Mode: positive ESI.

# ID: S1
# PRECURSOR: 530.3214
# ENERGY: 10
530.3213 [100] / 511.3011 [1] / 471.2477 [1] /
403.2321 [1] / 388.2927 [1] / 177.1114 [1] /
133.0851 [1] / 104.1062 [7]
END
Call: A weak lead: LPC 17:1, C25H50NO7P, [M+Na]+. Estimated probability 0.51.
Peaks:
104.1062 C5H14NO+
471.2477 C22H41NaO7P+
530.3213 C25H50NNaO7P+ precursor

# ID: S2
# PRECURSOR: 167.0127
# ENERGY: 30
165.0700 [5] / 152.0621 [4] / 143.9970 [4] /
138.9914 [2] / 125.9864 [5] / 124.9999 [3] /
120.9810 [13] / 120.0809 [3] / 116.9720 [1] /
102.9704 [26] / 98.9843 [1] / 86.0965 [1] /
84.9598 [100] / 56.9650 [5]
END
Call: Likely inorganic or metal-containing ion. Estimated probability 0.80.

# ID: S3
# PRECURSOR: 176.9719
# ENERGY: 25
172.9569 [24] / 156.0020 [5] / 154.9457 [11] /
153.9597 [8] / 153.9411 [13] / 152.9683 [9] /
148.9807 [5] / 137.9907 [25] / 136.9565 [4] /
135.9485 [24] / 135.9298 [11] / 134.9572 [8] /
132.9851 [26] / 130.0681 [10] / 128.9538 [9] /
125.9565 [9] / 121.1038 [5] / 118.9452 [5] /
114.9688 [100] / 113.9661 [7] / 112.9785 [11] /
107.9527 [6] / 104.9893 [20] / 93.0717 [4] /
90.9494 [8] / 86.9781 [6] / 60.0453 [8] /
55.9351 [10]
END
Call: Likely inorganic or metal-containing ion. Estimated probability 0.65.

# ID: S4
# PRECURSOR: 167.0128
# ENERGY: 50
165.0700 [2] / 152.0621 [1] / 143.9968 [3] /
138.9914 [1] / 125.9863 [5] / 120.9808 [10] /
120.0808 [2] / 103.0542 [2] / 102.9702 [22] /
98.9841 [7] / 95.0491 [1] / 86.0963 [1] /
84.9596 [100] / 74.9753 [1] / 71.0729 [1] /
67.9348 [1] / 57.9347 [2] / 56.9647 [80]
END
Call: Likely calcium adduct ion: CaC5H7N2O2+. Estimated probability 0.75.

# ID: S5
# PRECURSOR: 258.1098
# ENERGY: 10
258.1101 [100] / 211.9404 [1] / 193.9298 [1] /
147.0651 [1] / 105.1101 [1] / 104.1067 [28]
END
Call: Ion formula probably C8H21NO6P+. Estimated probability 0.64.
Peaks:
104.1067 C5H14NO+
258.1101 C8H21NO6P+ precursor

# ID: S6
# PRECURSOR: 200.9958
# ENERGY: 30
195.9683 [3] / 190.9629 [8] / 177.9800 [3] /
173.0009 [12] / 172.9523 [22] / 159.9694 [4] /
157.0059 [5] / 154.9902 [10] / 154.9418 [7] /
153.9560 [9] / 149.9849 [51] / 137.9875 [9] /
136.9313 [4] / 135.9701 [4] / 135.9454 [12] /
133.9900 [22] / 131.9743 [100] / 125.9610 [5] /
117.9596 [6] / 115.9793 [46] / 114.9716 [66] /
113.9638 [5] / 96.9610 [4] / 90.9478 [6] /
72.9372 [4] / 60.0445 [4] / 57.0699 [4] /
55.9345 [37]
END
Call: Likely inorganic or metal-containing ion. Estimated probability 0.80.

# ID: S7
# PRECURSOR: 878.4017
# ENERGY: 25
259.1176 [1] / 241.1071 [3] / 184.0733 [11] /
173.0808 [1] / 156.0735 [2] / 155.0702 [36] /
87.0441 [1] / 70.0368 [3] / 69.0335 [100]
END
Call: C40H64NO20+; most likely C40H60O20 as [M+NH4]+. No structure assigned. Estimated probability 0.82.
Ranked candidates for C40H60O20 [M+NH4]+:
CC1CC(=O)OC(C)CC(=O)OC(C)CC(=O)OC(C)CC(=O)OC(C)CC(=O)OC(C)CC(=O)OC(C)CC(=O)OC(C)CC(=O)OC(C)CC(=O)OC(C)CC(=O)O1 (in silico) (0.20)
not listed (0.80)
Peaks:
69.0335 C4H5O+
155.0702 C8H11O3+
184.0733 C9H12O4+•

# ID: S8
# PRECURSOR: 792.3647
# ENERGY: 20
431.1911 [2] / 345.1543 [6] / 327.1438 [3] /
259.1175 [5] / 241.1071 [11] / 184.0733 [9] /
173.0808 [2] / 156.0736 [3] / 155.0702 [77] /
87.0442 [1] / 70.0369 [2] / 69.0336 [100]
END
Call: C36H58NO18+; most likely C36H54O18 as [M+NH4]+. No structure assigned. Likely class: Carboxylic acids and derivatives. Estimated probability 0.85.
Ranked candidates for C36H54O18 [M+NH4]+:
CC1CC(=O)OC(C)CC(=O)OC(C)CC(=O)OC(C)CC(=O)OC(C)CC(=O)OC(C)CC(=O)OC(C)CC(=O)OC(C)CC(=O)OC(C)CC(=O)O1 (in silico) (0.14)
not listed (0.86)
Peaks:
69.0336 C4H5O+
155.0702 C8H11O3+
241.1071 C12H17O5+
259.1175 C12H19O6+
345.1543 C16H25O8+

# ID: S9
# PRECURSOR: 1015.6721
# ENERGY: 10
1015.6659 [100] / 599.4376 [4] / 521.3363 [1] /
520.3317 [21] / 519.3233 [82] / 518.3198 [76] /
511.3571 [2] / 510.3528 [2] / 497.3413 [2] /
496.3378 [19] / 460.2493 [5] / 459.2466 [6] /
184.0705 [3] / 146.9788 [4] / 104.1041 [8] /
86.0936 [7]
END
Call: Ion formula probably C48H100N2NaO14P2+. What was isolated is the M+2 isotope of that ion. Estimated probability 0.73.

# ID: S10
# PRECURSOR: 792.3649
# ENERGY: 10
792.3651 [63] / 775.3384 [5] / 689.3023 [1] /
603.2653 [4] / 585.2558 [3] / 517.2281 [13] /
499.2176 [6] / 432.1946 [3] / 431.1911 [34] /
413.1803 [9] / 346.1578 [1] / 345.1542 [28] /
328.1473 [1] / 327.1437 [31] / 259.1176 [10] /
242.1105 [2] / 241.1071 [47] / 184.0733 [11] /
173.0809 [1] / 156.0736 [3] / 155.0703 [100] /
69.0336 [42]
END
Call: C36H58NO18+; most likely C36H54O18 as [M+NH4]+. No structure assigned. Estimated probability 0.80.
Ranked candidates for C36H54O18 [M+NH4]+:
CC1CC(=O)OC(C)CC(=O)OC(C)CC(=O)OC(C)CC(=O)OC(C)CC(=O)OC(C)CC(=O)OC(C)CC(=O)OC(C)CC(=O)OC(C)CC(=O)O1 (in silico) (0.19)
not listed (0.81)
Peaks:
69.0336 C4H5O+
155.0703 C8H11O3+
184.0733 C9H12O4+•
241.1071 C12H17O5+
259.1176 C12H19O6+
327.1437 C16H23O7+
345.1542 C16H25O8+
413.1803 C20H29O9+
431.1911 C20H31O10+
499.2176 C24H35O11+
517.2281 C24H37O12+
603.2653 C28H43O14+
775.3384 C36H55O18+
792.3651 C36H58NO18+ precursor

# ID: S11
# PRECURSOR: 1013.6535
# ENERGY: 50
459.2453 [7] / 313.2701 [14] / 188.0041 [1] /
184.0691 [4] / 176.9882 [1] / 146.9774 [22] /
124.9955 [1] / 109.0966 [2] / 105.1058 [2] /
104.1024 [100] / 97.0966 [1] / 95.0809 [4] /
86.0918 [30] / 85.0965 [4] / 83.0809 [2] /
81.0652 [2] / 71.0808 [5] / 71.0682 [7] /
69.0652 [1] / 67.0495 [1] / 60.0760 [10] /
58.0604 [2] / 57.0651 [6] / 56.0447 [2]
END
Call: Ion formula C48H100N2NaO14P2+; adduct and structure open. A better scan would help confirm this. Some main peaks are unassigned, so the spectrum may be mixed.

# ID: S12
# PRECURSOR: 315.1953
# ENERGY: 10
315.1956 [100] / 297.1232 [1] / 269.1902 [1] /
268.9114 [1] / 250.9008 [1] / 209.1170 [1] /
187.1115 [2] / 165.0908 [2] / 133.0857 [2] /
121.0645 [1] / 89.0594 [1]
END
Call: Ion formula probably C20H27O3+. Estimated probability 0.82.
Ranked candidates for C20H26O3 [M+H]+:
CC(C)c1ccc2c(c1)C(=O)CC1C(C)(C(=O)O)CCCC21C (0.16)
not listed (0.84)
Peaks:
121.0645 C8H9O+
165.0908 C10H13O2+
187.1115 C13H15O+
209.1170 C12H17O3+
269.1902 C19H25O+
315.1956 C20H27O3+ precursor

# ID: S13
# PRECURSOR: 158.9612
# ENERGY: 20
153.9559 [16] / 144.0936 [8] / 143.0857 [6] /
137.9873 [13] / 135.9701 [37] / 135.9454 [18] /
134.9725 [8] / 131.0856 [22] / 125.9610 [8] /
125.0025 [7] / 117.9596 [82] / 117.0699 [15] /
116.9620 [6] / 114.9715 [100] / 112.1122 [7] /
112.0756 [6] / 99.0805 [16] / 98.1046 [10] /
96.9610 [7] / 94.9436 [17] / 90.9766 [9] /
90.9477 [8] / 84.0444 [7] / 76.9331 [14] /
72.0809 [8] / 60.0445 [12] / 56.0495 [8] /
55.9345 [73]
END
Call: Likely inorganic or metal-containing ion. Estimated probability 0.80.

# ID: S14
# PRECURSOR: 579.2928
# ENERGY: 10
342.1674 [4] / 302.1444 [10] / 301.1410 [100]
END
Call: Ion formula probably C32H44NaO8+. Estimated probability 0.85.
Peaks:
301.1410 C16H22NaO4+

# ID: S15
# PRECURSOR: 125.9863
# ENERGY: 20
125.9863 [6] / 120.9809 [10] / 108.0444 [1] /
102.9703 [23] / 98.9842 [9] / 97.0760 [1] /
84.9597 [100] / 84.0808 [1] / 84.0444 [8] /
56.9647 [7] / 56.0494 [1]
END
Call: Likely calcium adduct ion: CaC3H4NO2+. Estimated probability 0.89.

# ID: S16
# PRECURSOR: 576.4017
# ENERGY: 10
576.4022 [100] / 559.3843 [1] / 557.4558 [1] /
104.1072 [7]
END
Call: A weak lead: LPC 22:2, C30H58NO7P, [M+H]+. Estimated probability 0.62.
Peaks:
104.1072 C5H14NO+
576.4022 C30H59NO7P+ precursor

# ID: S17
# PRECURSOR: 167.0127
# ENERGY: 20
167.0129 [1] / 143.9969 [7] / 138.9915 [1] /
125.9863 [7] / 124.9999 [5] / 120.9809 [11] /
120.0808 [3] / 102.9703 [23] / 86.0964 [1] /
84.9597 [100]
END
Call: Likely inorganic or metal-containing ion. Estimated probability 0.80.

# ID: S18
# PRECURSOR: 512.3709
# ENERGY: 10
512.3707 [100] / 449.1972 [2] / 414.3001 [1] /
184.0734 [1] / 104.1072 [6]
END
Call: C25H55NO7P+; most likely C25H54NO7P as [M+H]+. No structure assigned. Likely class: Glycerophospholipids. Estimated probability 0.72.
Ranked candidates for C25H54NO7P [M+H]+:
1-O-(2-methoxyhexadecyl)-glycerol-3-phosphocholine, CCCCCCCCCCCCCCC(COCC(O)COP(=O)([O-])OCC[N+](C)(C)C)OC (0.48)
CCCCCCCCCCCCCCC(O)COCC(COP(=O)([O-])OCC[N+](C)(C)C)OC (0.05)
CCCCCCCCCCCCCCCC(C)(O)OCC(O)COP(=O)([O-])OCC[N+](C)(C)C (0.04)
CCCCCCCCCCCCCCCCCOCC(COP(=O)([O-])OCC[N+](C)(C)C)OO (0.04)
not listed (0.39)
Peaks:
104.1072 C5H14NO+
184.0734 C5H15NO4P+
512.3707 C25H55NO7P+ precursor

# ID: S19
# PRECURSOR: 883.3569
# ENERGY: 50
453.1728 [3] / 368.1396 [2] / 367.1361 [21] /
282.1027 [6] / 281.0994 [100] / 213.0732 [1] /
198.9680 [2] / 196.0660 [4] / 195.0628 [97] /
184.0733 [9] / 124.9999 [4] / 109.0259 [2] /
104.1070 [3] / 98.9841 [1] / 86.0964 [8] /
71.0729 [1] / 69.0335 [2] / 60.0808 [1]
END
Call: C40H60NaO20+; most likely C40H60O20 as [M+Na]+. No structure assigned. Likely class: Carboxylic acids and derivatives. A better scan would help confirm this. Estimated probability 0.82.
Ranked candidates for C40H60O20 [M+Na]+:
CC1CC(=O)OC(C)CC(=O)OC(C)CC(=O)OC(C)CC(=O)OC(C)CC(=O)OC(C)CC(=O)OC(C)CC(=O)OC(C)CC(=O)OC(C)CC(=O)OC(C)CC(=O)O1 (in silico) (0.13)
not listed (0.87)
Peaks:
195.0628 C8H12NaO4+
281.0994 C12H18NaO6+
367.1361 C16H24NaO8+

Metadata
Species named by the depositors: Homo sapiens
Data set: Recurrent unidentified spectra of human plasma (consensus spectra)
